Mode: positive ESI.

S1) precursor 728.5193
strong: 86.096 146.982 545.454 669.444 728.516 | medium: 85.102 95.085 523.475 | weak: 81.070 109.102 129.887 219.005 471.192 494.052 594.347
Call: Fragment formulas: 545.454 C33H62NaO4+, 146.982 C2H5NaO4P+. Ion C38H76NNaO8P+, likely [M+Na]+ of C38H76NO8P; structure open. Class: Glycerophospholipids. (p = 0.72). Eluted at 584 s.

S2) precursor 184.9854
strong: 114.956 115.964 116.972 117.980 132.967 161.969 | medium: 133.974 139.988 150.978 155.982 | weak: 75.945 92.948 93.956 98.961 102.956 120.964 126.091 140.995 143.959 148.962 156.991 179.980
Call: Reads as inorganic or metal-containing ion. (p = 0.80). Eluted at 639 s.

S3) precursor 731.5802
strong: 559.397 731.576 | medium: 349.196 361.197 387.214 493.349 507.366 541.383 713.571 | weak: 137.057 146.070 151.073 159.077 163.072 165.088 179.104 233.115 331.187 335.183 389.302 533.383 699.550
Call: Tentative formulas, best first: C43H80NaO7+ (89% of fragment height). Eluted at 642 s.

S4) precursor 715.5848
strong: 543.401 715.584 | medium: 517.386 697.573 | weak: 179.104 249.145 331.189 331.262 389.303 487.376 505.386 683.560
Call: Tentative formulas, best first: C43H80NaO6+ (97% of fragment height). The first would be C43H80O6 as [M+Na]+. Assuming C43H80NaO6+: peaks explained: 697.573 C43H78NaO5+, 543.401 C32H56NaO5+, 517.386 C30H54NaO5+, 505.386 C29H54NaO5+. Losses from the precursor: H2O to 697.573. Eluted at 652 s.

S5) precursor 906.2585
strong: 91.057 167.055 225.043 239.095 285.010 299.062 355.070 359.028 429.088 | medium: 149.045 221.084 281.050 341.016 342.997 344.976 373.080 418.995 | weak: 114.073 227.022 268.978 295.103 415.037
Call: Reads as siloxane background ion. (p = 0.95). Eluted at 667 s.

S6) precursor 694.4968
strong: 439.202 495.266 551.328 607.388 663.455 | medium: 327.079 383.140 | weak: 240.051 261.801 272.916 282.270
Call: Tentative formulas, best first: C43H69NO4P+ (86% of fragment height). Losses from the precursor: CH5N to 663.455. Eluted at 709 s.

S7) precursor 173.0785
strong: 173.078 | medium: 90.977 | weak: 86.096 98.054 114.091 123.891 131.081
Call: Small ions: 131.081 C5H11N2O2+. Eluted at 755 s.

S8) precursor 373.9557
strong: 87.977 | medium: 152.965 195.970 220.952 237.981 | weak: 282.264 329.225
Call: Reads as inorganic or metal-containing ion. (p = 0.80). Eluted at 756 s.

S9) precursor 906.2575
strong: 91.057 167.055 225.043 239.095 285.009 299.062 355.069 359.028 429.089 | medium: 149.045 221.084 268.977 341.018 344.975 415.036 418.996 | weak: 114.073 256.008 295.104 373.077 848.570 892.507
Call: Reads as siloxane background ion. (p = 0.95). Eluted at 763 s.

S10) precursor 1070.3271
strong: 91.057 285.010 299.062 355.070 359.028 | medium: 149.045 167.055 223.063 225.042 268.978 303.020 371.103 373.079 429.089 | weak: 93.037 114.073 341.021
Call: Reads as siloxane background ion. (p = 0.95). Eluted at 764 s.

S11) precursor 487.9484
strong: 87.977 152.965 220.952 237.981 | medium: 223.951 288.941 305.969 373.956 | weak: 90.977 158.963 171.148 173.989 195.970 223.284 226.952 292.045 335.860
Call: Reads as inorganic or metal-containing ion. (p = 0.80). Eluted at 773 s.

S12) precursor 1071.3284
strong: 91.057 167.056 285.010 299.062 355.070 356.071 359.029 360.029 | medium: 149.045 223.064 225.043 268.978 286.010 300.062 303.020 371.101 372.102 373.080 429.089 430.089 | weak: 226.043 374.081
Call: Reads as siloxane background ion. (p = 0.95). Eluted at 780 s.

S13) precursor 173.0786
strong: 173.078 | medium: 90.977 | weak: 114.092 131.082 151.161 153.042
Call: Small ions: 131.082 C5H11N2O2+. Eluted at 782 s.

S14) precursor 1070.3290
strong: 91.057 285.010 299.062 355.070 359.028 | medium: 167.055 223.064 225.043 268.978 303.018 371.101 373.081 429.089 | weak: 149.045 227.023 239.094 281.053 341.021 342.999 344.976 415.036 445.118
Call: Reads as siloxane background ion. (p = 0.95). Eluted at 791 s.

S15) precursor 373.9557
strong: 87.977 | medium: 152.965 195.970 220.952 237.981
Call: Reads as inorganic or metal-containing ion. (p = 0.80). Eluted at 801 s.

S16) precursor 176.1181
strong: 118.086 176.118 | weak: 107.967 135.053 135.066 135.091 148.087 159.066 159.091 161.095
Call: Assigned ions: 159.091 C10H11N2+, 135.091 C8H11N2+. The ion is C10H14N3+. Eluted at 823 s.

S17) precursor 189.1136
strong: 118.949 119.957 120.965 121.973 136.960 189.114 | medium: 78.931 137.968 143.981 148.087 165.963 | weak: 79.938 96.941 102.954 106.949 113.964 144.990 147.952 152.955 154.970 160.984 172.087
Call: Reads as inorganic or metal-containing ion. (p = 0.80). Eluted at 825 s.

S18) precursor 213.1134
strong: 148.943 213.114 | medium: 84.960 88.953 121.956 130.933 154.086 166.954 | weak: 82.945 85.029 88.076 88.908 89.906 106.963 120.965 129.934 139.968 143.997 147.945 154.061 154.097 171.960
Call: Reads as inorganic or metal-containing ion. (p = 0.80). Eluted at 825 s.

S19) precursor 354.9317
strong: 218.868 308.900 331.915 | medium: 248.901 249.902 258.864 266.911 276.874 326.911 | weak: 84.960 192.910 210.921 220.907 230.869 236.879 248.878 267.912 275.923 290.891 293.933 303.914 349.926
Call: Reads as inorganic or metal-containing ion. (p = 0.80). Eluted at 825 s.

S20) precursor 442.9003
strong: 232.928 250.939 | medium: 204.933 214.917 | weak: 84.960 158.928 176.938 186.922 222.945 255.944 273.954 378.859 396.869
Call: Reads as inorganic or metal-containing ion. (p = 0.80). Eluted at 829 s.

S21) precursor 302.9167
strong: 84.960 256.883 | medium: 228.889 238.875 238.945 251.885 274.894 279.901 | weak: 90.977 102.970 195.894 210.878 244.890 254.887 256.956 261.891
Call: Reads as inorganic or metal-containing ion. (p = 0.80). Eluted at 829 s.

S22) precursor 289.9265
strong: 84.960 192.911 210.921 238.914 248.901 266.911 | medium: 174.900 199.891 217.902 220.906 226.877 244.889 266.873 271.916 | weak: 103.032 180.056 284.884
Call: Reads as inorganic or metal-containing ion. (p = 0.80). Eluted at 833 s.

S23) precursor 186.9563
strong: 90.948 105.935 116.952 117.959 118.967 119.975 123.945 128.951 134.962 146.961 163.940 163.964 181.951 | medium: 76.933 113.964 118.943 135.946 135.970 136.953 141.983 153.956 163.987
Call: Reads as inorganic or metal-containing ion. (p = 0.80). Eluted at 840 s.

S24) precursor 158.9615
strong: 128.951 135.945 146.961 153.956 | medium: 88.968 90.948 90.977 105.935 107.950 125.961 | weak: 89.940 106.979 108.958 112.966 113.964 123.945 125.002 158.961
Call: Reads as inorganic or metal-containing ion. (p = 0.80). Eluted at 859 s.

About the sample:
Source: Tunicata
Mass spectrometer: Q Exactive
Preparation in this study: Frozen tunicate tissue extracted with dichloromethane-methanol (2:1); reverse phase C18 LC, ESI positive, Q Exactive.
Strain: Didemnum sp - Orange
Material: tunicate tissue
Extract: dichloromethane-methanol (2:1)
Method: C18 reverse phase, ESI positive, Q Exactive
Study: IIN OSU South African Tunicate samples curated
MassIVE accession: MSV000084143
